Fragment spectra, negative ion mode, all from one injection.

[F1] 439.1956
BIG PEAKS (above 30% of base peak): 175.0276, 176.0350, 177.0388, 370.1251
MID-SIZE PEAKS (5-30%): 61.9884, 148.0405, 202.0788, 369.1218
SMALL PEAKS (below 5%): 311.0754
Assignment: Ion C25H28NO6-, likely [M-H]- of C25H29NO6; structure open. The selected precursor is its M+1 isotope peak.

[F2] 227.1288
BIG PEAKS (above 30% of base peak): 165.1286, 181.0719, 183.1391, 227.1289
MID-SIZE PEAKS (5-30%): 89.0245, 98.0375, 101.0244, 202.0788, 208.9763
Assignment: Ion C12H19O4-, likely [M-H]- of C12H20O4; structure open.

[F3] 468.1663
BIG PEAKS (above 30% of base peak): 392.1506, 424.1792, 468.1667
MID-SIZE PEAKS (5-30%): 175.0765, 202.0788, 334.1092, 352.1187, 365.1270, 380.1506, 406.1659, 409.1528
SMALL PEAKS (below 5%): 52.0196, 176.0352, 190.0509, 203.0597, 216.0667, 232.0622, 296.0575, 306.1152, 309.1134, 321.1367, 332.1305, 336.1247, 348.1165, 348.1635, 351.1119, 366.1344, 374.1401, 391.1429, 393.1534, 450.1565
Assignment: Ion C25H26NO8-, likely [M-H]- of C25H27NO8; structure open.
Annotated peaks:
52.0196 C3H2N-
175.0765 C11H11O2-
190.0509 C10H8NO3-
334.1092 C20H16NO4-
336.1247 C20H18NO4-
352.1187 C20H18NO5-
365.1270 C21H19NO5-•
380.1506 C22H22NO5- (loss of C3H4O3)
392.1506 C23H22NO5- (loss of C2H4O3)
406.1659 C24H24NO5- (loss of CH2O3)
468.1667 precursor

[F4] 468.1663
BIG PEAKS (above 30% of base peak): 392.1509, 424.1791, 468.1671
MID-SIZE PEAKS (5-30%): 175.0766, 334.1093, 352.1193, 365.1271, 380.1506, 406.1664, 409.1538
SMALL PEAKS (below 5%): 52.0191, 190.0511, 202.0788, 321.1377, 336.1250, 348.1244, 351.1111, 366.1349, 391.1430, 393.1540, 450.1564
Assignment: Ion C25H26NO8-, likely [M-H]- of C25H27NO8; structure open.
Annotated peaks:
52.0191 C3H2N-
175.0766 C11H11O2-
334.1093 C20H16NO4-
336.1250 C20H18NO4-
348.1244 C21H18NO4-
352.1193 C20H18NO5-
365.1271 C21H19NO5-•
380.1506 C22H22NO5- (loss of C3H4O3)
392.1509 C23H22NO5- (loss of C2H4O3)
406.1664 C24H24NO5- (loss of CH2O3)
468.1671 precursor

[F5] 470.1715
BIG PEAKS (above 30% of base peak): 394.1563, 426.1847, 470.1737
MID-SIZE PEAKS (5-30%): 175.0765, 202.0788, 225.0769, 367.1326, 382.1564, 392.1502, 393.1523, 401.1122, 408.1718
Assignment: Ion formula probably C25H26NO8-. The selected precursor is its M+2 isotope peak.

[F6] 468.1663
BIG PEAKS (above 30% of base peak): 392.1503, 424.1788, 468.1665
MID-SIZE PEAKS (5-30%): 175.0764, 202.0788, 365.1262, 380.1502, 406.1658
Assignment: Ion C25H26NO8-, likely [M-H]- of C25H27NO8; structure open.
Annotated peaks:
175.0764 C11H11O2-
365.1262 C21H19NO5-•
380.1502 C22H22NO5- (loss of C3H4O3)
392.1503 C23H22NO5- (loss of C2H4O3)
406.1658 C24H24NO5- (loss of CH2O3)
468.1665 precursor

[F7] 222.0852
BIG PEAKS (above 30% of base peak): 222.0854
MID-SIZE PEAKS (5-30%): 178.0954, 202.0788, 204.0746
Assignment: Ion formula C12H13O4-; adduct and structure open. The selected precursor is its M+1 isotope peak.

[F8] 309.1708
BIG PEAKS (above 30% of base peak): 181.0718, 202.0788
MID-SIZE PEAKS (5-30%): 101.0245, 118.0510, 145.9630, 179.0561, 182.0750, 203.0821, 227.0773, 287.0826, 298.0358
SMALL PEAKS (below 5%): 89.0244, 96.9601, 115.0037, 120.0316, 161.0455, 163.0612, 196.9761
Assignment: Small ions: 118.0510 C4H8NO3-, 101.0245 C4H5O3-. Formula: undetermined. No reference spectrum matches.
